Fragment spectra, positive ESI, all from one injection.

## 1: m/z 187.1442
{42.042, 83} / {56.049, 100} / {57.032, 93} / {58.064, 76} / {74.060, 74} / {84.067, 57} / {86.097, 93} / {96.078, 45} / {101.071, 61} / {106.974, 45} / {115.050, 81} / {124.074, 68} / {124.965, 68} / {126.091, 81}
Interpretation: Tentative composition C9H19N2O2+. Some main peaks are unassigned, so the spectrum may be mixed.

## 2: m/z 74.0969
{41.958, 21} / {42.033, 15} / {44.050, 23} [C2H6N+] / {45.057, 18} / {46.066, 100} [C2H8N+] / {49.987, 33} / {56.935, 2} / {57.034, 3} / {74.096, 31} [C4H12N+ precursor]
Interpretation: Tentative composition C4H12N+.

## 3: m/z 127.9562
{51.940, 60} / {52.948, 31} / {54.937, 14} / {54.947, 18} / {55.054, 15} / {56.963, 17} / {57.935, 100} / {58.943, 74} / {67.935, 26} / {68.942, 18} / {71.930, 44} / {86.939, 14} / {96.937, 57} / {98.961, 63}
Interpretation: Reads as inorganic or metal-containing ion.

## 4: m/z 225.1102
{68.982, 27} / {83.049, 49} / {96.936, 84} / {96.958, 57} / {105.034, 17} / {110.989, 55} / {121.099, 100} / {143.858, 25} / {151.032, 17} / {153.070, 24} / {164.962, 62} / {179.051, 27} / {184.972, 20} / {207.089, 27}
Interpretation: By mass alone: 83.049 C5H7O+.

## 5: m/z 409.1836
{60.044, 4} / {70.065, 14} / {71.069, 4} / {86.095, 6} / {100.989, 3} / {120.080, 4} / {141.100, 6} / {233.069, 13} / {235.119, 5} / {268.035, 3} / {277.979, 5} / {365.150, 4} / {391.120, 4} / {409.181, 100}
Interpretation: By mass alone: 70.065 C4H8N+. Possible markers: 70.065 (proline immonium).

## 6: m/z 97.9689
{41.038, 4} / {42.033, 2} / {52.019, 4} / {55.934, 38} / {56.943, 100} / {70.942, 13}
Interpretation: Reads as inorganic or metal-containing ion.

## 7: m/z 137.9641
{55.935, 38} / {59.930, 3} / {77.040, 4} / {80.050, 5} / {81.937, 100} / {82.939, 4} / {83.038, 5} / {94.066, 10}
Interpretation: Reads as inorganic or metal-containing ion.

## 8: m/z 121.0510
{44.992, 2} / {52.019, 4} [C3H2N+] / {60.987, 2} / {67.030, 21} [C3H3N2+] / {69.046, 2} / {94.040, 58} [C4H4N3+] / {121.051, 100} [C5H5N4+ precursor]
Interpretation: Likely Purine, c1ncc2nc[nH]c2n1 (C5H4N4, [M+H]+).
Structure candidates for C5H4N4 [M+H]+, most likely first: 0.85 Purine, c1ncc2nc[nH]c2n1 | 0.15 not listed

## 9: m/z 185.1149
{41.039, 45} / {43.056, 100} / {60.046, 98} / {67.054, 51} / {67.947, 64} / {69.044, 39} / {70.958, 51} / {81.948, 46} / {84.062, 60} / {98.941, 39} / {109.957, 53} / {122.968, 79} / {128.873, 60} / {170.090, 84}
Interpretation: No confident match or formula.

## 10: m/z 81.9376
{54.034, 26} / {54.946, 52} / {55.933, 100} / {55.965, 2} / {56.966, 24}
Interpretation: Reads as inorganic or metal-containing ion.

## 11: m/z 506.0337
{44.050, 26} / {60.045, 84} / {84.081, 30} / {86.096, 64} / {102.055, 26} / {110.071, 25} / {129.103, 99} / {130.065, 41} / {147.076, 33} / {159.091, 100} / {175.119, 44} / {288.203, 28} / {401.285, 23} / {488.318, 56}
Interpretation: By mass alone: 159.091 C10H11N2+, 147.076 C5H11N2O3+, 130.065 C9H8N+, 129.103 C6H13N2O+, 110.071 C5H8N3+, 102.055 C4H8NO2+, 86.096 C5H12N+, 84.081 C5H10N+, 60.045 C2H6NO+. Possible markers: 159.091 (tryptophan immonium), 130.065 (indole methylene), 110.071 (histidine immonium).

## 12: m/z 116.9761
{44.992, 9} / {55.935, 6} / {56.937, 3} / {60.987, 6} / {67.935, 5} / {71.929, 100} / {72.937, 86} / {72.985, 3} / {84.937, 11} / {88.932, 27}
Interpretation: Reads as inorganic or metal-containing ion.

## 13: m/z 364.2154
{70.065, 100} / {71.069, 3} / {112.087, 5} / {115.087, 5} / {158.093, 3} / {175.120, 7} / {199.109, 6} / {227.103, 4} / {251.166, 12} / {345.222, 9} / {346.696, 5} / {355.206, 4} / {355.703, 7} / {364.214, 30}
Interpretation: Candidate ion formulas, none certain: C17H34NO5S+ (49% of fragment height). By mass alone: 115.087 C5H11N2O+, 112.087 C5H10N3+, 70.065 C4H8N+. Possible markers: 70.065 (proline immonium).

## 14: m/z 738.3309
{211.107, 9} [C10H15N2O3+] / {228.133, 17} [C8H16N6O2+•] / {329.182, 15} / {331.128, 8} [C17H19N2O5+] / {364.149, 11} / {427.186, 10} [C23H27N2O6+] / {444.207, 34} / {478.195, 8} / {511.201, 17} / {563.283, 9} / {591.275, 41} / {720.317, 21} [C32H46N7O12+] / {721.301, 7} [C32H45N6O13+] / {738.329, 100} [C32H48N7O13+ precursor]
Interpretation: Likely formula C32H47N7O13 ([M+H]+, ion C32H48N7O13+).
Structure candidates for C32H47N7O13 [M+H]+, most likely first: 0.08 CCC(C)C(N)C(=O)NC(CC(N)=O)C(=O)NC(C(=O)NC(CC(=O)O)C(=O)NC(Cc1ccccc1)C(=O)NC(CCC(=O)O)C(=O)O)C(C)O (in silico) | 0.04 CC(C)CC(N)C(=O)NC(CC(N)=O)C(=O)NC(C(=O)NC(CC(=O)O)C(=O)NC(Cc1ccccc1)C(=O)NC(CCC(=O)O)C(=O)O)C(C)O (in silico) | 0.88 not listed

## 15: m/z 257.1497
{55.055, 22} [C4H7+] / {69.069, 23} [C5H9+] / {83.060, 8} [C4H7N2+] / {83.086, 40} [C6H11+] / {84.044, 25} [C4H6NO+] / {96.937, 14} / {101.072, 14} [C4H9N2O+] / {128.106, 15} / {129.066, 20} [C5H9N2O2+] / {130.050, 100} [C5H8NO3+] / {139.979, 8} / {147.077, 19} [C5H11N2O3+] / {175.143, 7} / {211.143, 8}
Interpretation: Likely formula C12H20N2O4 ([M+H]+, ion C12H21N2O4+). Likely class: Carboxylic acids and derivatives.
Structure candidates for C12H20N2O4 [M+H]+, most likely first: 0.17 N(2)-[(2E)-3-methylhex-2-enoyl]-glutamine, CCCC(C)=CC(=O)NC(CCC(N)=O)C(=O)O | 0.06 5-amino-2-(hept-2-enoylamino)-5-oxopentanoic acid, CCCCC=CC(=O)NC(CCC(N)=O)C(=O)O (in silico) | 0.77 not listed

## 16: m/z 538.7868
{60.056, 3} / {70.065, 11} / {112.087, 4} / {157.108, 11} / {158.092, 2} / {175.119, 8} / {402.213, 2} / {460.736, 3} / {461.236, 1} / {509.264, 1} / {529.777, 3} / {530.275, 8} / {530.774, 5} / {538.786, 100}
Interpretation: By mass alone: 158.092 C6H12N3O2+, 157.108 C6H13N4O+, 112.087 C5H10N3+, 70.065 C4H8N+. Possible markers: 70.065 (proline immonium).

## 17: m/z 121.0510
{52.019, 9} [C3H2N+] / {67.030, 20} [C3H3N2+] / {72.938, 1} / {77.039, 3} / {79.942, 2} / {92.901, 1} / {94.040, 53} [C4H4N3+] / {104.023, 1} / {121.051, 100} [C5H5N4+ precursor]
Interpretation: Likely Purine, c1ncc2nc[nH]c2n1 (C5H4N4, [M+H]+). A better scan would help confirm this.
Structure candidates for C5H4N4 [M+H]+, most likely first: 0.75 Purine, c1ncc2nc[nH]c2n1 | 0.03 4-aminopyrimidine-5-carbonitrile, N#Cc1cncnc1N | 0.03 1H-pyrrolo[2,3-d]imidazol-5-imine, N=C1C=c2[nH]cnc2=N1 | 0.19 not listed

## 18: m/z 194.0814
{43.018, 13} [C2H3O+] / {58.065, 13} [C3H8N+] / {59.013, 22} [C2H3O2+] / {77.040, 22} / {81.057, 9} / {91.054, 17} [C7H7+] / {93.057, 100} [C6H7N+•] / {107.049, 14} [C7H7O+] / {108.080, 57} [C7H10N+] / {118.065, 38} [C8H8N+] / {120.044, 36} [C7H6NO+] / {134.061, 12} [C8H8NO+] / {135.045, 30} [C8H7O2+] / {162.055, 46} [C9H8NO2+]
Interpretation: [M+H]+ of C10H11NO3; best candidate, uncertain: methyl 4-acetamidobenzoate, COC(=O)c1ccc(NC(C)=O)cc1. Likely class: Benzene and substituted derivatives.
Structure candidates for C10H11NO3 [M+H]+, most likely first: 0.67 methyl 4-acetamidobenzoate, COC(=O)c1ccc(NC(C)=O)cc1 | 0.33 not listed

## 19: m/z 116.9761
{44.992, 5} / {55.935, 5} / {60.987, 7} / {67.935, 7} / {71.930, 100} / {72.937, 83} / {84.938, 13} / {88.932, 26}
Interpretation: Reads as inorganic or metal-containing ion.

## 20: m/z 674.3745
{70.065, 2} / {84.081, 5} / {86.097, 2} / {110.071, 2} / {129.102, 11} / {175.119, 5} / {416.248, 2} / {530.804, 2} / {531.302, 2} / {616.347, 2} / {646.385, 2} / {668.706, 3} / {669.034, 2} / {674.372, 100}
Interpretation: By mass alone: 129.102 C6H13N2O+, 110.071 C5H8N3+, 86.097 C5H12N+, 84.081 C5H10N+, 70.065 C4H8N+. Possible markers: 84.081 (lysine or pipecolate immonium).

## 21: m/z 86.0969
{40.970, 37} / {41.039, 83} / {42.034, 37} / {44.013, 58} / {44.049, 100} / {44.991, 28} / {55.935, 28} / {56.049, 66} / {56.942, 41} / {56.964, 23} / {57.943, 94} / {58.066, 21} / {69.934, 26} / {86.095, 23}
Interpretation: Tentative composition C5H12N+. This spectrum alone may not be enough to confirm it.

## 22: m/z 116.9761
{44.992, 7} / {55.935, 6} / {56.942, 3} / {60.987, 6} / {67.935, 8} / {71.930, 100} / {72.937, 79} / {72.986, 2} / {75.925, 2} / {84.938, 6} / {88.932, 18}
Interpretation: Reads as inorganic or metal-containing ion.

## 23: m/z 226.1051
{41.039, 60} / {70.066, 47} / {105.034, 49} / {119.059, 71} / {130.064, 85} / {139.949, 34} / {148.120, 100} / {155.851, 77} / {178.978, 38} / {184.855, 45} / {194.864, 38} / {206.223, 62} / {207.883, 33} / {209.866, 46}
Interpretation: By mass alone: 70.066 C4H8N+, 41.039 C3H5+. Possible markers: 70.066 (proline immonium).

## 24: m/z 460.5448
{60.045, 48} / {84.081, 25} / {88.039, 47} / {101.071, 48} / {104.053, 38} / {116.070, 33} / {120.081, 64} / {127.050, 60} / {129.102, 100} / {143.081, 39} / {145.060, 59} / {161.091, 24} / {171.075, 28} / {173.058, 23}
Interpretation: By mass alone: 145.060 C5H9N2O3+, 143.081 C6H11N2O2+, 127.050 C5H7N2O2+, 120.081 C8H10N+, 116.070 C5H10NO2+, 101.071 C4H9N2O+, 88.039 C3H6NO2+, 84.081 C5H10N+, 60.045 C2H6NO+. Possible markers: 120.081 (phenylalanine immonium), 84.081 (lysine or pipecolate immonium).

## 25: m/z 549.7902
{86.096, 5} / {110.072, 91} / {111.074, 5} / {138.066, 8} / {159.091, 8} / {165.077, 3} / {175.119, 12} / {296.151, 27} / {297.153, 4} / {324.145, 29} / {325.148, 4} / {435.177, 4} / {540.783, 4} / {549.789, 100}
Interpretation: By mass alone: 159.091 C10H11N2+, 138.066 C6H8N3O+, 86.096 C5H12N+.

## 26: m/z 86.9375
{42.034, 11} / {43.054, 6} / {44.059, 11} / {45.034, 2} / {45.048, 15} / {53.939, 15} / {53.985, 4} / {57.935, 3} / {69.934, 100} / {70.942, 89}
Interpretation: Not annotated.

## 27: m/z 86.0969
{40.970, 21} / {41.039, 83} [C3H5+] / {42.967, 4} / {43.055, 100} [C3H7+] / {44.050, 99} [C2H6N+] / {44.993, 20} / {56.049, 16} [C3H6N+] / {56.935, 8} / {56.942, 7} / {57.057, 8} / {57.942, 36} / {58.066, 11} [C3H8N+] / {86.096, 15} [C5H12N+ precursor]
Interpretation: Likely formula C5H11N ([M+H]+, ion C5H12N+).
Structure candidates for C5H11N [M+H]+, most likely first: 0.05 1-propylaziridine, CCCN1CC1 | 0.05 3-methylbutan-1-imine, CC(C)CC=N | 0.04 pentan-2-imine, CCCC(C)=N | 0.86 not listed

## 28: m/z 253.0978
{66.948, 4} / {93.069, 3} / {112.969, 2} / {121.061, 2} / {177.112, 3} / {180.081, 100} [C13H10N+] / {181.086, 2} / {182.095, 33} [C13H12N+] / {192.080, 3} / {194.029, 3} / {208.073, 7} / {210.091, 36} [C14H12NO+] / {224.089, 2} / {236.070, 13} [C15H10NO2+]
Interpretation: [M+H]+ of C15H12N2O2; best candidate, uncertain: Oxcarbazepine, NC(=O)N1c2ccccc2CC(=O)c2ccccc21. Likely class: Benzazepines.
Structure candidates for C15H12N2O2 [M+H]+, most likely first: 0.59 Oxcarbazepine, NC(=O)N1c2ccccc2CC(=O)c2ccccc21 | 0.19 Carbamazepine-10,11-epoxide, NC(=O)N1c2ccccc2C2OC2c2ccccc21 | 0.22 not listed

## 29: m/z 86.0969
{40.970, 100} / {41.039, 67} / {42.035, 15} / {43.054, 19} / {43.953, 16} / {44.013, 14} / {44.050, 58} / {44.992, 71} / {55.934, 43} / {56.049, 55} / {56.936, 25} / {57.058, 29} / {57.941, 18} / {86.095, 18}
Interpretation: Tentative composition C5H12N+. Some main peaks are unassigned, so the spectrum may be mixed.

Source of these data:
Species: Homo sapiens
MS platform: 6545 Q-TOF LC/MS
Dose: 15 uL injection
Title: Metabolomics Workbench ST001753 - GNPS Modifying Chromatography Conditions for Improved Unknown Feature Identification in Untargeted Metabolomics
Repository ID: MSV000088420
